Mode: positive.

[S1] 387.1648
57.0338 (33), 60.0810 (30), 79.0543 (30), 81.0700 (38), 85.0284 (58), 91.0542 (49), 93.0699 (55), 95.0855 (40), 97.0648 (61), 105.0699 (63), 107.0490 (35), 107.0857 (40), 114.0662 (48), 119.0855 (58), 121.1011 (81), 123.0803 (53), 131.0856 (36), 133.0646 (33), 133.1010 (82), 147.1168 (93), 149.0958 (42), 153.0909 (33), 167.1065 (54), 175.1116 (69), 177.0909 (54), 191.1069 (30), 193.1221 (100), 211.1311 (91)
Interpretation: Best ion formula, uncertain: C18H27O9+. Estimated probability 0.76. Retention 180 s.
Assigned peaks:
m/z 57.0338 C3H5O+
m/z 79.0543 C6H7+
m/z 81.0700 C6H9+
m/z 85.0284 C4H5O2+
m/z 91.0542 C7H7+
m/z 93.0699 C7H9+
m/z 95.0855 C7H11+
m/z 97.0648 C6H9O+
m/z 105.0699 C8H9+
m/z 107.0490 C7H7O+
m/z 107.0857 C8H11+
m/z 119.0855 C9H11+
m/z 121.1011 C9H13+
m/z 123.0803 C8H11O+
m/z 131.0856 C10H11+
m/z 133.0646 C9H9O+
m/z 133.1010 C10H13+
m/z 147.1168 C11H15+
m/z 149.0958 C10H13O+
m/z 153.0909 C9H13O2+
m/z 167.1065 C10H15O2+
m/z 175.1116 C12H15O+
m/z 177.0909 C11H13O2+
m/z 191.1069 C12H15O2+
m/z 193.1221 C12H17O2+

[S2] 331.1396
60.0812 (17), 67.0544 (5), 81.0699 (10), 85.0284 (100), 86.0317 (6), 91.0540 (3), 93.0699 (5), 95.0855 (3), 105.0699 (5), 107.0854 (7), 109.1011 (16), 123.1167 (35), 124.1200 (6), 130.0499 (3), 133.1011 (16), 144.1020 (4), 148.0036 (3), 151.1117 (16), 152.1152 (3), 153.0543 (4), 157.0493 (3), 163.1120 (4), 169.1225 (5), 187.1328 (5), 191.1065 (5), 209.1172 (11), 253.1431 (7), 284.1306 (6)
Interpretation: Ranked ion formulas (unconfirmed): C16H19N4O4+ 0.77. Top candidate: [M+H]+ of C16H18N4O4. If C16H19N4O4+: assigned ions: 209.1172 C12H17O3+, 191.1065 C12H15O2+, 163.1120 C11H15O+, 151.1117 C10H15O+, 144.1020 C7H14NO2+, 133.1011 C10H13+, 123.1167 C9H15+, 109.1011 C8H13+, 107.0854 C8H11+, 105.0699 C8H9+, 93.0699 C7H9+, 85.0284 C4H5O2+, 81.0699 C6H9+, 67.0544 C5H7+, 60.0812 C3H10N+. Retention 181 s.

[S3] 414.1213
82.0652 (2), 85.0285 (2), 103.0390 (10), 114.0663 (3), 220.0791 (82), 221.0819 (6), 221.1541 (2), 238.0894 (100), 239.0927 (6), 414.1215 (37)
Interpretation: Mass differences fit C6H8O6 to 238.0894. By mass alone: 103.0390 C4H7O3+. Retention 183 s.

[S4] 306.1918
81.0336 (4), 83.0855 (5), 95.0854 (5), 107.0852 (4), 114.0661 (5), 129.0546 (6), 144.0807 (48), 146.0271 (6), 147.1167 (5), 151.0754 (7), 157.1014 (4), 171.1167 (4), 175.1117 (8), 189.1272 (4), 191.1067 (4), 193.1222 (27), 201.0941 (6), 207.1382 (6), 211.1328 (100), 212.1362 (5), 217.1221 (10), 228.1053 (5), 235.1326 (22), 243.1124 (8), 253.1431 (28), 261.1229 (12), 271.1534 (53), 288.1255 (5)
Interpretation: Best ion formula, uncertain: C14H28NO6+. Estimated probability 0.56. Retention 197 s.
Assigned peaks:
m/z 81.0336 C5H5O+
m/z 83.0855 C6H11+
m/z 95.0854 C7H11+
m/z 129.0546 C6H9O3+
m/z 147.1167 C11H15+
m/z 151.0754 C9H11O2+
m/z 157.1014 C12H13+
m/z 171.1167 C13H15+
m/z 175.1117 C12H15O+
m/z 193.1222 C12H17O2+
m/z 207.1382 C13H19O2+ loss of CH9NO4
m/z 211.1328 C12H19O3+ loss of C2H9NO3
m/z 217.1221 C14H17O2+ loss of H11NO4
m/z 235.1326 C14H19O3+ loss of H9NO3
m/z 253.1431 C14H21O4+ loss of 2 H2O + NH3
m/z 271.1534 C14H23O5+ loss of H2O + NH3

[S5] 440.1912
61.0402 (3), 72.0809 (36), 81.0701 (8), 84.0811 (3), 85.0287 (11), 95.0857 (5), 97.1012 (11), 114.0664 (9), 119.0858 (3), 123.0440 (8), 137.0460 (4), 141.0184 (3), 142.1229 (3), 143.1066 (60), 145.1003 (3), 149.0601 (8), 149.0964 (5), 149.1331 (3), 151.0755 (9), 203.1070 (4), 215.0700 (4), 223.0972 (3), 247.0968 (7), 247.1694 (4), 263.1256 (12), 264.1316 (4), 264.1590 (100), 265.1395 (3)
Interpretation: Best ion formula, uncertain: C21H30NO9+. This scan alone may not settle the call. Estimated probability 0.69. Retention 202 s.
Assigned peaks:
m/z 72.0809 C4H10N+
m/z 81.0701 C6H9+
m/z 85.0287 C4H5O2+
m/z 95.0857 C7H11+
m/z 97.1012 C7H13+
m/z 123.0440 C7H7O2+
m/z 143.1066 C8H15O2+
m/z 149.0601 C9H9O2+
m/z 149.0964 C10H13O+
m/z 151.0755 C9H11O2+
m/z 215.0700 C13H11O3+
m/z 247.0968 C14H15O4+
m/z 247.1694 C16H23O2+
m/z 264.1590 C15H22NO3+

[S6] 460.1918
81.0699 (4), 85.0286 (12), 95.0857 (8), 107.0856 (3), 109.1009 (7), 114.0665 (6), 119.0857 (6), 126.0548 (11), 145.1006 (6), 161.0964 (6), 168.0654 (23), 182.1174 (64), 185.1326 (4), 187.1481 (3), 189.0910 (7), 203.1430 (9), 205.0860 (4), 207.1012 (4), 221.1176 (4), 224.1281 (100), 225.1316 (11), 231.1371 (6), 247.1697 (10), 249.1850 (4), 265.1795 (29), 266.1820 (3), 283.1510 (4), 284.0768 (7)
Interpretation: Ranked ion formulas (unconfirmed): C19H30N3O10+ 0.63. Top candidate: [M+H]+ of C19H29N3O10. If C19H30N3O10+: peaks explained: 284.0768 C12H14NO7+, 265.1795 C16H25O3+, 247.1697 C16H23O2+, 231.1371 C15H19O2+, 224.1281 C12H18NO3+, 203.1430 C14H19O+, 189.0910 C12H13O2+, 182.1174 C10H16NO2+, 168.0654 C8H10NO3+, 161.0964 C11H13O+, 145.1006 C11H13+, 126.0548 C6H8NO2+, 119.0857 C9H11+, 114.0665 C4H8N3O+, 109.1009 C8H13+, 95.0857 C7H11+, 85.0286 C4H5O2+. Retention 203 s.

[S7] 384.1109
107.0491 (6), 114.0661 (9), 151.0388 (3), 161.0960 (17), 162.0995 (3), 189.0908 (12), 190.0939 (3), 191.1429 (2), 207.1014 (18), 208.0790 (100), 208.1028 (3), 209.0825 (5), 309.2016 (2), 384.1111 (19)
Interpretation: Mass differences fit C6H8O6 to 208.0790. By mass alone: 114.0661 C4H8N3O+, 107.0491 C7H7O+. Retention 205 s.

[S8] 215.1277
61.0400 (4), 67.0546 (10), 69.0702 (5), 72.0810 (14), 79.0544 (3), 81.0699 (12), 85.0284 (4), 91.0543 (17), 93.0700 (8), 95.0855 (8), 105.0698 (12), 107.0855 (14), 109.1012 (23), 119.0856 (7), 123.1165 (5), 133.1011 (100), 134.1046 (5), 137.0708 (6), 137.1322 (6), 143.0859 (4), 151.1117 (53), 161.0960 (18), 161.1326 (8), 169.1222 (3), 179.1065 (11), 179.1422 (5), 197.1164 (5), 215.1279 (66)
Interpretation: A weak lead: FA 11:2;O2, C11H18O4, [M+H]+. Estimated probability 0.63. Retention 213 s.
Assigned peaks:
m/z 67.0546 C5H7+
m/z 69.0702 C5H9+
m/z 81.0699 C6H9+
m/z 85.0284 C4H5O2+
m/z 91.0543 C7H7+
m/z 93.0700 C7H9+
m/z 95.0855 C7H11+
m/z 105.0698 C8H9+
m/z 107.0855 C8H11+
m/z 109.1012 C8H13+
m/z 119.0856 C9H11+ loss of C2H8O4
m/z 123.1165 C9H15+ loss of C2H4O4
m/z 133.1011 C10H13+ loss of CH6O4
m/z 137.1322 C10H17+ loss of CH2O4
m/z 143.0859 C11H11+ loss of H8O4
m/z 151.1117 C10H15O+ loss of CH2O2 + H2O
m/z 161.0960 C11H13O+ loss of 3 H2O
m/z 179.1065 C11H15O2+ loss of 2 H2O
m/z 197.1164 C11H17O3+ loss of H2O
m/z 215.1279 C11H19O4+ precursor

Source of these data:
Source: Homo sapiens
Mass spectrometer: Q Exactive
Sample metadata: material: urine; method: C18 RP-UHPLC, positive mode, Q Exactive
Study: IIN - Seed Urine Data
